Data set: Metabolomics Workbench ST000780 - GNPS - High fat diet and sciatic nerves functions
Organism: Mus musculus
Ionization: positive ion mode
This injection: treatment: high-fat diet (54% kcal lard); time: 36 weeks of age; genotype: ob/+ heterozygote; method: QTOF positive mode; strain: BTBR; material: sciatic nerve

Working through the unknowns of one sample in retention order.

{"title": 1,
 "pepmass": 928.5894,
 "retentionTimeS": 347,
 "peak_list": [[651.5340,1.00],[928.5871,0.17,"precursor"],[911.5623,0.16,"C49H84O13P+ loss of NH3"],[734.5693,0.03]]}
Result: Tentatively the lipid PI 40:6 (C49H83O13P, [M+NH4]+).

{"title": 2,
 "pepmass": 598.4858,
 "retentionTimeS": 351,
 "peak_list": [[598.4846,1.00,"precursor"],[342.2482,0.59,"C19H36NO2S+"],[360.2563,0.56,"C19H38NO3S+"],[314.2532,0.20,"C18H36NOS+"],[122.0277,0.17,"C3H8NO2S+"],[76.0228,0.08,"C2H6NS+"],[122.0417,0.03],[239.2395,0.03],[239.2484,0.02],[59.0034,0.02]]}
Result: Ion formula probably C35H68NO4S+. Class: Carboxylic acids and derivatives.
Candidates for C35H67NO4S [M+H]+, with the chance of each: 2-[di(hexadecanoyl)amino]-3-sulfanylpropanoic acid, CCCCCCCCCCCCCCCC(=O)N(C(=O)CCCCCCCCCCCCCCC)C(CS)C(=O)O, p=24%; 2-(hexadecanoylamino)-3-hexadecanoylsulfanylpropanoic acid, CCCCCCCCCCCCCCCC(=O)NC(CSC(=O)CCCCCCCCCCCCCCC)C(=O)O, p=13%; something else, p=63%

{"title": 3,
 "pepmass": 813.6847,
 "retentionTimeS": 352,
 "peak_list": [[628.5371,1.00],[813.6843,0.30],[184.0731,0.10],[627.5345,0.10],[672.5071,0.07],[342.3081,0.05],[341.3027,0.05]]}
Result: Ion formula probably C47H94N2O6P+.

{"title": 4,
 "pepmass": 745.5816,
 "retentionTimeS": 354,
 "peak_list": [[745.5830,1.00,"precursor"],[602.5201,0.68],[184.0732,0.29,"C5H15NO4P+"],[728.5468,0.12],[308.2948,0.11,"C20H38NO+"],[601.5157,0.05]]}
Result: Tentatively the lipid SM 36:2;O3 (C41H82N2O7P, [M]+).

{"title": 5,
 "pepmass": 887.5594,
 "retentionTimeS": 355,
 "peak_list": [[627.5322,1.00],[887.5623,0.35,"precursor"],[603.5375,0.11,"C39H71O4+"],[789.6387,0.08],[341.3048,0.08,"C21H41O3+"],[693.5240,0.07,"C41H74O6P+"],[788.5336,0.06],[740.4589,0.04],[827.4869,0.03]]}
Result: Tentatively the lipid PI 38:4 (C47H83O13P, [M+H]+).

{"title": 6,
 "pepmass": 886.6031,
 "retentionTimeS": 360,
 "peak_list": [[754.6174,1.00],[826.4860,0.58],[852.5857,0.53],[772.6270,0.45],[739.4584,0.42],[701.5454,0.26],[788.6381,0.25,"C46H87NNaO7+ loss of H2O4S"],[592.5643,0.24],[457.2031,0.13],[574.5562,0.12],[692.5160,0.11,"C37H74NO8S+"],[806.6411,0.10,"C44H88NO11+ loss of C2HNaS"],[626.5853,0.06,"C40H77NNaO2+"],[627.5240,0.06,"C37H71O7+"],[184.0741,0.06],[834.5748,0.05],[869.6196,0.05],[264.2684,0.04],[610.5648,0.03],[576.5714,0.03]]}
Result: Probably SHexCer 40:1;O2, C46H89NO11S, as [M+Na]+.

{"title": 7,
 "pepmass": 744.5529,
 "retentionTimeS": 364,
 "peak_list": [[744.5507,1.00,"precursor"],[601.5161,0.26],[184.0732,0.22,"C5H15NO4P+"],[603.5307,0.09],[727.5218,0.02],[311.2563,0.01],[547.4698,0.01,"C35H63O4+"],[339.2866,0.01],[629.5381,0.01]]}
Result: Ion formula probably C41H79NO8P+. Class: Glycerophospholipids.

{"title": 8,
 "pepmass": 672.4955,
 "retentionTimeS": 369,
 "peak_list": [[672.4930,1.00,"precursor"],[285.2422,0.23,"C17H33O3+"],[311.2573,0.17,"C19H35O3+"],[531.4769,0.15,"C35H63O3+"],[388.2581,0.15],[362.2455,0.07,"C18H37NO4P+"],[637.5397,0.04],[408.2539,0.02,"C19H39NO6P+"],[509.4522,0.02],[654.4870,0.02,"C37H69NO6P+ loss of H2O"],[434.2675,0.01,"C21H41NO6P+"],[427.3049,0.01],[413.2864,0.01],[290.2828,0.01,"C20H36N+"],[462.3004,0.01],[371.2779,0.01],[135.1183,0.01],[364.2616,0.01]]}
Result: Tentatively the lipid PE O-32:3 (C37H70NO7P, [M+H]+).

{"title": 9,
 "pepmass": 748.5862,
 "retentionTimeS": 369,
 "peak_list": [[563.5386,1.00,"C37H71O3+"],[184.0729,0.19,"C5H15NO4P+"],[607.5032,0.03]]}
Result: Ion formula probably C41H83NO8P+. Class: Glycerophospholipids.

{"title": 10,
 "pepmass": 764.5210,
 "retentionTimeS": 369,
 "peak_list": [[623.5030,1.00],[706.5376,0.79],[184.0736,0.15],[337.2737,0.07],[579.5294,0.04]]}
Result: The ion is C43H75NO8P+.

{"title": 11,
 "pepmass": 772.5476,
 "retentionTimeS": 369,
 "peak_list": [[772.5477,1.00,"precursor"],[339.2896,0.94,"C21H39O3+"],[336.2895,0.17,"C21H38NO2+"],[587.5378,0.10,"C39H71O3+"],[434.2654,0.08,"C21H41NO6P+"],[506.2894,0.04,"C24H45NO8P+"]]}
Result: Tentatively the lipid PS O-36:3 (C42H78NO9P, [M+H]+).

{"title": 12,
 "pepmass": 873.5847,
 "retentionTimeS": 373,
 "peak_list": [[613.5551,1.00,"C41H73O3+"],[873.5852,0.43,"precursor"],[184.0735,0.30,"C9H12O4+•"],[688.6279,0.10],[839.6022,0.06],[185.0778,0.05],[741.6284,0.05,"C44H85O8+"],[739.6222,0.04],[776.6609,0.04],[614.5935,0.04]]}
Result: Ion formula probably C47H86O12P+. Another ion of the same compound would help confirm this.

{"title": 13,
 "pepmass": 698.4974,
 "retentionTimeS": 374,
 "peak_list": [[681.4699,1.00,"C42H65O7+ loss of NH3"],[698.4974,0.36,"precursor"],[119.0868,0.33,"C9H11+"],[547.3988,0.09,"C33H55O6+"],[413.3253,0.06,"C24H45O5+"],[561.3771,0.04,"C33H53O7+"]]}
Result: Ion formula probably C42H68NO7+.
Candidates for C42H64O7 [M+NH4]+, with the chance of each: CCCCCCCCCCCCCCCCCC(=O)OCC(O)C1OC(c2ccc(C)c(C)c2)OC2COC(c3ccc(C)c(C)c3)OC21, p=14%; something else, p=86%

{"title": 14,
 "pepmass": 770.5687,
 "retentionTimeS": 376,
 "peak_list": [[770.5690,1.00,"precursor"],[581.5401,0.43],[184.0740,0.20,"C5H15NO4P+"],[627.5318,0.16],[580.5378,0.07],[579.5339,0.07,"C37H71O4+"],[753.5490,0.06,"C43H78O8P+ loss of NH3"],[573.4852,0.06],[591.4981,0.03,"C37H67O5+"],[311.2590,0.03,"C19H35O3+"],[337.2774,0.03],[711.4327,0.03]]}
Result: Ion formula probably C43H81NO8P+. A better scan would help confirm this.
Candidates for C43H77O8P [M+NH4]+, with the chance of each: CCCCCC=CCC=CCCCCCCCCCC(=O)OC(COC(=O)CCCCCCCC=CCC=CCCCCC)COP(=O)(O)OCC, p=30%; CCCCCCC=CCC=CCCCCCCCC(=O)OCC(COP(=O)(O)OCC)OC(=O)CCCCCCCC=CCC=CCCCCCC, p=5%; CCCCC=CCC=CCCCCCCCC(=O)OCC(COP(=O)(O)OCC)OC(=O)CCCCCCCCCC=CCC=CCCCCCC, p=3%; something else, p=62%

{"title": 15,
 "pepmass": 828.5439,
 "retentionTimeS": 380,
 "peak_list": [[828.5472,1.00,"precursor"],[645.4844,0.14],[769.4779,0.14,"C43H71NaO8P+ loss of C3H9N"],[741.4708,0.14,"C41H69NNaO7P+•"],[459.2206,0.03],[643.5652,0.02],[810.6713,0.02],[546.2482,0.02],[770.5656,0.02],[623.5032,0.01],[648.6226,0.01],[184.0741,0.01],[825.8942,0.01],[146.9795,0.01],[630.6119,0.01]]}
Result: Ion C46H80NNaO8P+, likely [M+Na]+ of C46H80NO8P; structure open. Class: Glycerophospholipids.

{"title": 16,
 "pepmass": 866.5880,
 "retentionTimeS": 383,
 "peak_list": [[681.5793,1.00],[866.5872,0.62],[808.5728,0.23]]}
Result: The ion is C48H85NO10P+.

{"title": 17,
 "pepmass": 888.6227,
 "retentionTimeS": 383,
 "peak_list": [[790.6517,1.00,"C48H88NO7+ loss of H2O4S"],[888.6104,0.41],[808.6626,0.26,"C48H90NO8+ loss of SO3"],[628.5986,0.23],[828.5024,0.14],[741.4720,0.11],[610.5905,0.10],[262.2535,0.08,"C18H32N+"],[264.2688,0.06,"C18H34N+"],[646.6079,0.04],[585.5192,0.03]]}
Result: Tentatively the lipid SHexCer 42:3;O2 (C48H89NO11S, [M+H]+).

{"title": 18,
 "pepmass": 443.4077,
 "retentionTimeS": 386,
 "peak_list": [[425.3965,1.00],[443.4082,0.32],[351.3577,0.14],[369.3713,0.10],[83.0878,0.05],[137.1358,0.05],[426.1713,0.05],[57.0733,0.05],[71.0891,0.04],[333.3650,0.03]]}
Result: Ion formula probably C27H55O4+. Another ion of the same compound would help confirm this.

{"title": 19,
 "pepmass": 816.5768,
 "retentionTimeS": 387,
 "peak_list": [[758.5666,1.00,"C42H81NO8P+ loss of C2H2O2"],[631.5643,0.61,"C41H75O4+"],[816.5825,0.36,"precursor"],[184.0742,0.16,"C5H15NO4P+"]]}
Result: Probably PS 38:2, C44H82NO10P, as [M+H]+. A better scan would help confirm this.
